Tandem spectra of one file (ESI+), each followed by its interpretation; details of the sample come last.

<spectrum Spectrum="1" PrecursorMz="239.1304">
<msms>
<ion mz="77.0406" intensity="53" label="C6H5+"/>
<ion mz="95.0528" intensity="52"/>
<ion mz="105.0345" intensity="999" label="C7H5O+"/>
<ion mz="106.0382" intensity="130"/>
<ion mz="147.0467" intensity="62"/>
<ion mz="163.0763" intensity="222" label="C10H11O2+ (C3H8O2 lost)"/>
<ion mz="215.0239" intensity="79"/>
</msms>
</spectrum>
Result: Ion C13H19O4+, likely [M+H]+ of C13H18O4; structure open. A better scan would help confirm this. (p = 0.77). Retention time: 340 s.
Ranked candidates for C13H18O4 [M+H]+: 1-(2-hydroxypropoxy)propan-2-yl benzoate, CC(O)COCC(C)OC(=O)c1ccccc1, p=0.09; 3-(3-hydroxypropoxy)propyl benzoate, O=C(OCCCOCCCO)c1ccccc1, p=0.07; 2-(2-hydroxypropoxy)propyl benzoate, CC(O)COC(C)COC(=O)c1ccccc1, p=0.05; 1-(1-hydroxypropan-2-yloxy)propan-2-yl benzoate, CC(CO)OCC(C)OC(=O)c1ccccc1, p=0.04; 2-(1-hydroxypropan-2-yloxy)propyl benzoate, CC(CO)OC(C)COC(=O)c1ccccc1, p=0.03; something else, p=0.72

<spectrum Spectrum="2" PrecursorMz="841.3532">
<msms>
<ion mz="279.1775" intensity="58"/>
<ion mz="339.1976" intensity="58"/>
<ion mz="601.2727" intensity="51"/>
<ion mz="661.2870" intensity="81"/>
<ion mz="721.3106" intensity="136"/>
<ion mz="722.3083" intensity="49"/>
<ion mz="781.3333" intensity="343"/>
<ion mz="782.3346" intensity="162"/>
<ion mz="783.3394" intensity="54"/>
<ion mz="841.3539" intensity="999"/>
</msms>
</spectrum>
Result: Precursor loses C2H4O2 to 781.3333, C6H12O6 to 661.2870. Retention time: 342 s.

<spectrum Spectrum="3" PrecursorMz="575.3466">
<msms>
<ion mz="125.0970" intensity="369" label="C8H13O+"/>
<ion mz="189.1134" intensity="290" label="C9H17O4+"/>
<ion mz="227.1278" intensity="360" label="C12H19O4+"/>
<ion mz="261.1109" intensity="574" label="C15H17O4+"/>
<ion mz="337.1071" intensity="999"/>
<ion mz="338.1120" intensity="210"/>
<ion mz="365.1392" intensity="255"/>
<ion mz="369.2324" intensity="213"/>
<ion mz="387.2407" intensity="383" label="C20H35O7+"/>
<ion mz="415.2354" intensity="209" label="C21H35O8+"/>
</msms>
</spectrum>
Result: Tentative composition C29H51O11+. A better scan would help confirm this. (p = 0.69). Retention time: 342 s.

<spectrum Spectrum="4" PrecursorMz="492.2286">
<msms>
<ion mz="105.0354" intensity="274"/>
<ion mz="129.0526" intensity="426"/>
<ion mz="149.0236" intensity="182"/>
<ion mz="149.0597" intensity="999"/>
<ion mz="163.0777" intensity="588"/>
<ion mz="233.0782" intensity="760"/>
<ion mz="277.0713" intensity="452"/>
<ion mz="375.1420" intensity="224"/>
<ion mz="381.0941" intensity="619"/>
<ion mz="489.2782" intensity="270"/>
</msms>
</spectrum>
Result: Tentative composition C25H34NO9+. Another ion of the same compound would help confirm this. Retention time: 342 s.

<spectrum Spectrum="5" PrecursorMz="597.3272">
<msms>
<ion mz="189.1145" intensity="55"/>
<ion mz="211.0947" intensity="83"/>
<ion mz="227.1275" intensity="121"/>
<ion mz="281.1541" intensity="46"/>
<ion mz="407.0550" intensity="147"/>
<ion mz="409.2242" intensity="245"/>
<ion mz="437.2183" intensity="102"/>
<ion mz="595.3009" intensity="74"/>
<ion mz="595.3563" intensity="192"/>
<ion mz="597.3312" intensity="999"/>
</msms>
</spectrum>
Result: Tentative composition C29H50NaO11+. Retention time: 344 s.

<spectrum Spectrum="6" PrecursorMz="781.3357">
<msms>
<ion mz="279.1786" intensity="79" label="C13H27O6+"/>
<ion mz="339.2001" intensity="67"/>
<ion mz="541.2371" intensity="80"/>
<ion mz="601.2672" intensity="52"/>
<ion mz="661.2877" intensity="227"/>
<ion mz="662.2839" intensity="80"/>
<ion mz="721.3066" intensity="413" label="C34H50NaO15+ (C2H4O2 lost)"/>
<ion mz="722.3135" intensity="123"/>
<ion mz="723.3240" intensity="66"/>
<ion mz="781.3279" intensity="999" label="C36H54NaO17+ precursor"/>
</msms>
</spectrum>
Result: Ion C36H54NaO17+, likely [M+Na]+ of C36H54O17; structure open. (p = 0.85). Retention time: 344 s.

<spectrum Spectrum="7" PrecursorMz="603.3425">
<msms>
<ion mz="125.0974" intensity="334" label="C8H13O+"/>
<ion mz="171.1023" intensity="311" label="C9H15O3+"/>
<ion mz="189.1139" intensity="535" label="C9H17O4+"/>
<ion mz="227.1293" intensity="999" label="C12H19O4+"/>
<ion mz="365.1398" intensity="286"/>
<ion mz="397.2248" intensity="628" label="C21H33O7+"/>
<ion mz="398.2258" intensity="153"/>
<ion mz="415.2352" intensity="695" label="C21H35O8+"/>
<ion mz="416.2405" intensity="186"/>
<ion mz="567.3206" intensity="190" label="C30H47O10+ (2 H2O lost)"/>
</msms>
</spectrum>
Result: Tentative composition C30H51O12+. Retention time: 348 s.

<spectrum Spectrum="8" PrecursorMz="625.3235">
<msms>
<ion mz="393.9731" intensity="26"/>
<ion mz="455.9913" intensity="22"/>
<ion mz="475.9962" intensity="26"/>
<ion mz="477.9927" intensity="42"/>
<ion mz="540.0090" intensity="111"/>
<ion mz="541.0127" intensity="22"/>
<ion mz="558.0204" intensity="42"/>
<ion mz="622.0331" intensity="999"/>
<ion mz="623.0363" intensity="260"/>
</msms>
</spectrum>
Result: Tentative composition C30H50NaO12+. A better scan would help confirm this. Some main peaks are unassigned, so the spectrum may be mixed. Retention time: 350 s.

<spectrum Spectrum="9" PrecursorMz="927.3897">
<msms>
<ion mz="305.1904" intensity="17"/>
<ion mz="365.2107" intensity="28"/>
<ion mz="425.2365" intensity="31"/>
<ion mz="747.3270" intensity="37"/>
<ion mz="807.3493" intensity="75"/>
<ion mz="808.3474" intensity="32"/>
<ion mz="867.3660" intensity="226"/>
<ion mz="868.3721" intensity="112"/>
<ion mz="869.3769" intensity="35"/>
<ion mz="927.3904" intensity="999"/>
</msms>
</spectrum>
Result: Precursor loses C2H4O2 to 867.3660, C6H12O6 to 747.3270. Retention time: 352 s.

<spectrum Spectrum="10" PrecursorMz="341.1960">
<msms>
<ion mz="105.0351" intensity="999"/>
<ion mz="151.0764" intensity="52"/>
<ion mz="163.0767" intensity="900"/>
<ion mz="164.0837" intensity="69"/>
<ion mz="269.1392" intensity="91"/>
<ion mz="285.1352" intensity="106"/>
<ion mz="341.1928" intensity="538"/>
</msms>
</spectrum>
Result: Tentative formulas, best first: C18H29O6+ 0.69. If right, neutral C18H28O6, [M+H]+. Under C18H29O6+: peaks explained: 285.1352 C14H21O6+, 269.1392 C14H21O5+, 163.0767 C10H11O2+, 151.0764 C9H11O2+, 105.0351 C7H5O+. Precursor loses C4H8 to 285.1352. Retention time: 353 s.

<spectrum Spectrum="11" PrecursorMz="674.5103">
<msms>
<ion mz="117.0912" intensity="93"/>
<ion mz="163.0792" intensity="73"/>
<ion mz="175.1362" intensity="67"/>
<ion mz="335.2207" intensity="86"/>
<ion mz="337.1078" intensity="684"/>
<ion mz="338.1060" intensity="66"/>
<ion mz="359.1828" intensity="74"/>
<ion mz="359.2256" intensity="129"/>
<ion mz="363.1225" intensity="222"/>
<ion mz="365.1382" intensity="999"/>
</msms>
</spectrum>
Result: Tentative composition C33H72NO12+. Retention time: 355 s.

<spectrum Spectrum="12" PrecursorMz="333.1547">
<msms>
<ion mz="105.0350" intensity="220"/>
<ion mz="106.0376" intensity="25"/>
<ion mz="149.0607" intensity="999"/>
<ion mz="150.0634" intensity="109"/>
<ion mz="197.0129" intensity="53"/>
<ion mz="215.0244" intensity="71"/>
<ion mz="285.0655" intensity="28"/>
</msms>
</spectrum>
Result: [M+NH4]+ of C18H18O5; best candidate, uncertain: Diethylene glycol dibenzoate, O=C(OCCOCCOC(=O)c1ccccc1)c1ccccc1. What was isolated is the M+1 isotope of that ion. (p = 0.50). Retention time: 357 s.

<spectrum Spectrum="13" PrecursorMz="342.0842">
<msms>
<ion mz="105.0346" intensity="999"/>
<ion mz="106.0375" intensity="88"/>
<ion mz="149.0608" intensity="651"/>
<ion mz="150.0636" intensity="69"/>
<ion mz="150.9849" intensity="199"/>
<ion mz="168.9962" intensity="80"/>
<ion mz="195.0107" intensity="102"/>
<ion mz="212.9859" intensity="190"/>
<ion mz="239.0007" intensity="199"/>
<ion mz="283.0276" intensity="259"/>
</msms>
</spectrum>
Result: Tentative formulas, best first: C13H17N3O6P+ 0.16. Retention time: 358 s.

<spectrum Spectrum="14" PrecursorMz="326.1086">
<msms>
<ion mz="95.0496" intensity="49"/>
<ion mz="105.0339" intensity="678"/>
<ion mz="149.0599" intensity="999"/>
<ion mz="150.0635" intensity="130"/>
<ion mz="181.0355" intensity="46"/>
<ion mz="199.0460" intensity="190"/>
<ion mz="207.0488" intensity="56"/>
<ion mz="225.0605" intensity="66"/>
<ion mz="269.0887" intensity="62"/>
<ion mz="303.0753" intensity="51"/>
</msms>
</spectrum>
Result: Not annotated. Retention time: 366 s.

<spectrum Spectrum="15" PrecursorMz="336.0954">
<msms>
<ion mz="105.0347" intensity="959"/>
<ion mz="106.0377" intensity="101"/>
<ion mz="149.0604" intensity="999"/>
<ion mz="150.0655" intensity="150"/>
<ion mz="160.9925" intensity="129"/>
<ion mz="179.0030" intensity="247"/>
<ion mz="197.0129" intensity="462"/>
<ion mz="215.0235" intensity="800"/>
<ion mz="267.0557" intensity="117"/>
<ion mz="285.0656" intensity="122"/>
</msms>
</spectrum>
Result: Reads as calcium adduct ion (CaC11H22NO8+). (p = 0.53). Retention time: 368 s.

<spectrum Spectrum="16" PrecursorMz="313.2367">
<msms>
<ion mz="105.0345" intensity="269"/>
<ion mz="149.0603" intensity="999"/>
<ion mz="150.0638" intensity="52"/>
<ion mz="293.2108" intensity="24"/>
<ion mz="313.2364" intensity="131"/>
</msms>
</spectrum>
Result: Tentative formulas, best first: C18H33O4+ 0.58. If right, neutral C18H32O4, [M+H]+. Under C18H33O4+: peaks explained: 149.0603 C9H9O2+, 105.0345 C7H5O+. Retention time: 376 s.

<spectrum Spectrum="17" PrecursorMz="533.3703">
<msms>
<ion mz="105.0328" intensity="15"/>
<ion mz="149.0600" intensity="103" label="C9H9O2+"/>
<ion mz="193.0893" intensity="10"/>
<ion mz="194.0908" intensity="8"/>
<ion mz="530.3621" intensity="11"/>
<ion mz="531.3075" intensity="15"/>
<ion mz="531.3689" intensity="49"/>
<ion mz="533.3702" intensity="999" label="C26H54NaO9+ precursor"/>
</msms>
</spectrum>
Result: Tentative composition C26H54NaO9+. Another ion of the same compound would help confirm this. (p = 0.52). Retention time: 383 s.

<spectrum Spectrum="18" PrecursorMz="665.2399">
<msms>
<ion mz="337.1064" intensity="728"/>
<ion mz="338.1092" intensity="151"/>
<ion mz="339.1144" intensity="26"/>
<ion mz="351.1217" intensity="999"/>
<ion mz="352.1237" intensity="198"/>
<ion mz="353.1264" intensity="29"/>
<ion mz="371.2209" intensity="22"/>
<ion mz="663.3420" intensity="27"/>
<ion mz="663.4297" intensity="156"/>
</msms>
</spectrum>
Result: Tentative formulas, best first: C39H37O10+ 0.22. Retention time: 383 s.

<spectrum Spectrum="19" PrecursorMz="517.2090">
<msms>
<ion mz="105.0341" intensity="106" label="C7H5O+"/>
<ion mz="113.0600" intensity="21"/>
<ion mz="149.0602" intensity="999" label="C9H9O2+"/>
<ion mz="150.0634" intensity="119"/>
<ion mz="193.0852" intensity="72" label="C11H13O3+"/>
</msms>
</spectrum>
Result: Tentative composition C27H33O10+. (p = 0.90). Retention time: 384 s.

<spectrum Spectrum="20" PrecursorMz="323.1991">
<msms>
<ion mz="109.0051" intensity="79" label="C2H6O3P+"/>
<ion mz="136.9998" intensity="999" label="C3H6O4P+"/>
<ion mz="139.0057" intensity="34"/>
<ion mz="155.0114" intensity="77"/>
<ion mz="156.9915" intensity="33"/>
<ion mz="167.0887" intensity="83"/>
<ion mz="195.0820" intensity="146"/>
<ion mz="215.0266" intensity="59"/>
<ion mz="223.0771" intensity="123"/>
<ion mz="251.0733" intensity="50"/>
</msms>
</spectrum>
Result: Tentative composition C15H32O5P+. A better scan would help confirm this. (p = 0.72). Retention time: 388 s.
Ranked candidates for C15H31O5P [M+H]+: butyl 3-dibutoxyphosphorylpropanoate, CCCCOC(=O)CCP(=O)(OCCCC)OCCCC, p=0.22; butyl 2-dibutoxyphosphorylpropanoate, CCCCOC(=O)C(C)P(=O)(OCCCC)OCCCC, p=0.04; something else, p=0.74

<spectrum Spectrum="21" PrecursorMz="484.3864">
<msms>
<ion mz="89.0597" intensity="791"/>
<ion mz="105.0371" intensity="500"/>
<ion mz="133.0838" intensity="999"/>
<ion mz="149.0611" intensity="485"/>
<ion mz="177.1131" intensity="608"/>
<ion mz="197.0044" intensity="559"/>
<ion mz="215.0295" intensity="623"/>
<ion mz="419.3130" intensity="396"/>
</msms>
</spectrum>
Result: Tentative composition C24H54NO8+. A better scan would help confirm this. Some main peaks are unassigned, so the spectrum may be mixed. Retention time: 388 s.

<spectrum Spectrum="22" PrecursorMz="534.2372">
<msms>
<ion mz="105.0347" intensity="359" label="C7H5O+"/>
<ion mz="149.0601" intensity="999" label="C9H9O2+"/>
<ion mz="150.0651" intensity="244"/>
<ion mz="163.0767" intensity="354" label="C10H11O2+"/>
<ion mz="362.1256" intensity="660" label="C18H20NO7+"/>
<ion mz="399.1197" intensity="100"/>
<ion mz="503.1449" intensity="651"/>
<ion mz="504.1436" intensity="152"/>
<ion mz="531.3672" intensity="353"/>
<ion mz="532.3619" intensity="119"/>
</msms>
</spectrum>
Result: Tentative composition C27H36NO10+. A better scan would help confirm this. (p = 0.89). Retention time: 392 s.

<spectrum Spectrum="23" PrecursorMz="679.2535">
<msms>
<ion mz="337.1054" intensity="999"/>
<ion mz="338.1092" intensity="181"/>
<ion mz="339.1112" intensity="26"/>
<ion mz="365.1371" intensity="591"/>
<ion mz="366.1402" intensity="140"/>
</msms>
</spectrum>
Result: Ion C38H40NaO10+, likely [2M+Na]+ of C19H20O5; structure open. Another ion of the same compound would help confirm this. (p = 0.72). Retention time: 392 s.

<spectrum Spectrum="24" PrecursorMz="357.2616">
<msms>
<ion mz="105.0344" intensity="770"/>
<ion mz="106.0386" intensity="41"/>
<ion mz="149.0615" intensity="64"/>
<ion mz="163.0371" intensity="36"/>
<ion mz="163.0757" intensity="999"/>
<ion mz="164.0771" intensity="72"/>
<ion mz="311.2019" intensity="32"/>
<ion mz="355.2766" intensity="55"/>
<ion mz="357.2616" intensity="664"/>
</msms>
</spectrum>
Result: No confident match or formula. Retention time: 396 s.

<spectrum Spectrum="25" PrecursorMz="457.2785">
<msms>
<ion mz="105.0324" intensity="12"/>
<ion mz="149.0571" intensity="6" label="C7H10NaO2+"/>
<ion mz="163.0761" intensity="8" label="C10H11O2+"/>
<ion mz="247.1357" intensity="6" label="C15H19O3+"/>
<ion mz="313.1603" intensity="15" label="C14H26NaO6+"/>
<ion mz="369.2269" intensity="5"/>
<ion mz="399.1170" intensity="5"/>
<ion mz="454.1923" intensity="26"/>
<ion mz="455.2020" intensity="5"/>
<ion mz="457.2780" intensity="999" label="C22H42NaO8+ precursor"/>
</msms>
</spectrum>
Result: Ion C22H42NaO8+, likely [M+Na]+ of C22H42O8; structure open. (p = 0.73). Retention time: 397 s.
Ranked candidates for C22H42O8 [M+Na]+: Bis[2-(2-butoxyethoxy)ethyl] hexandioate, CCCCOCCOCCOC(=O)CCCCC(=O)OCCOCCOCCCC, p=0.35; bis[2-(2-butoxyethoxy)ethyl] 3-methylpentanedioate, CCCCOCCOCCOC(=O)CC(C)CC(=O)OCCOCCOCCCC, p=0.06; bis[2-(2-butoxyethoxy)ethyl] 2,3-dimethylbutanedioate, CCCCOCCOCCOC(=O)C(C)C(C)C(=O)OCCOCCOCCCC, p=0.05; something else, p=0.54

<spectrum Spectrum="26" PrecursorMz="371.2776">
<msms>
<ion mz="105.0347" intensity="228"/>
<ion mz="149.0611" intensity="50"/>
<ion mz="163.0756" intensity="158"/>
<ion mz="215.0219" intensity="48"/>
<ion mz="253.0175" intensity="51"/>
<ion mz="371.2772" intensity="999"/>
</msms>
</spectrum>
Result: Tentative formulas, best first: C21H39O5+ 0.46. Retention time: 398 s.

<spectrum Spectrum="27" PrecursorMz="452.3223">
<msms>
<ion mz="145.1227" intensity="341" label="C8H17O2+"/>
<ion mz="149.0591" intensity="328" label="C9H9O2+"/>
<ion mz="155.0713" intensity="999" label="C8H11O3+"/>
<ion mz="157.0868" intensity="192" label="C8H13O3+"/>
<ion mz="163.0750" intensity="162" label="C10H11O2+"/>
<ion mz="163.1318" intensity="317" label="C8H19O3+"/>
<ion mz="173.0810" intensity="165" label="C8H13O4+"/>
<ion mz="215.0215" intensity="168"/>
<ion mz="295.0717" intensity="318"/>
<ion mz="317.1968" intensity="233"/>
</msms>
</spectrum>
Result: [M+NH4]+ of C22H42O8; best candidate, uncertain: Bis[2-(2-butoxyethoxy)ethyl] hexandioate, CCCCOCCOCCOC(=O)CCCCC(=O)OCCOCCOCCCC. (p = 0.64). Retention time: 398 s.
Ranked candidates for C22H42O8 [M+NH4]+: Bis[2-(2-butoxyethoxy)ethyl] hexandioate, CCCCOCCOCCOC(=O)CCCCC(=O)OCCOCCOCCCC, p=0.64; bis[2-[2-(2-methylpropoxy)ethoxy]ethyl] hexanedioate, CC(C)COCCOCCOC(=O)CCCCC(=O)OCCOCCOCC(C)C, p=0.05; something else, p=0.31

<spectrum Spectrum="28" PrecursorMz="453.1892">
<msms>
<ion mz="105.0335" intensity="80" label="C7H5O+"/>
<ion mz="149.0585" intensity="66"/>
<ion mz="155.0706" intensity="125" label="C8H11O3+"/>
<ion mz="163.0280" intensity="37"/>
<ion mz="163.0740" intensity="47"/>
<ion mz="163.1340" intensity="55" label="C8H19O3+"/>
<ion mz="267.0557" intensity="34"/>
<ion mz="295.0740" intensity="71"/>
<ion mz="311.0412" intensity="29"/>
<ion mz="453.1886" intensity="999" label="C24H30NaO7+ precursor"/>
</msms>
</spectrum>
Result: Tentative composition C24H30NaO7+. A better scan would help confirm this. (p = 0.70). Retention time: 400 s.
Ranked candidates for C24H30O7 [M+Na]+: CC(COCCOCCOCC(C)OC(=O)c1ccccc1)OC(=O)c1ccccc1, p=0.16; something else, p=0.84

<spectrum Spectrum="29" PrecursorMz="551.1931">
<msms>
<ion mz="105.0344" intensity="116" label="C7H5O+"/>
<ion mz="149.0602" intensity="999" label="C9H9O2+"/>
<ion mz="150.0621" intensity="82"/>
<ion mz="163.0754" intensity="55" label="C10H11O2+"/>
<ion mz="193.0860" intensity="52" label="C11H13O3+"/>
<ion mz="333.0955" intensity="38"/>
<ion mz="548.3866" intensity="97"/>
</msms>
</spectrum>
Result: Ion C30H31O10+, likely [M+H]+ of C30H30O10; structure open. (p = 0.85). Retention time: 401 s.
Ranked candidates for C30H30O10 [M+H]+: O=C(OCCOCCOC(=O)c1ccccc1C(=O)OCCOCCOC(=O)c1ccccc1)c1ccccc1 (in silico), p=0.19; something else, p=0.81

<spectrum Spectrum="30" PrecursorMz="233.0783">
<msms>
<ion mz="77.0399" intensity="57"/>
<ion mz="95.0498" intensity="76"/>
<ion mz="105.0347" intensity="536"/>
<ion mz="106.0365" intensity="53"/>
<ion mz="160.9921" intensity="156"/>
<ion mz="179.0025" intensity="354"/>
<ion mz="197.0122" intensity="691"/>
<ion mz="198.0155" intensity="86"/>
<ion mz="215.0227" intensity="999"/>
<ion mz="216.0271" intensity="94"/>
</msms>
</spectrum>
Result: The ion is C11H14NaO4+. Another ion of the same compound would help confirm this. Some main peaks are unassigned, so the spectrum may be mixed. Retention time: 401 s.

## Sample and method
Organism: Homo sapiens
MS platform: maXis
Preparation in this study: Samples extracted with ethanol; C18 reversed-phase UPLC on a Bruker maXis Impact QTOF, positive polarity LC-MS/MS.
Run details: method: C18 RP-UPLC maXis Impact positive mode; clinical group: healthy late preterm infant; material: skin swab
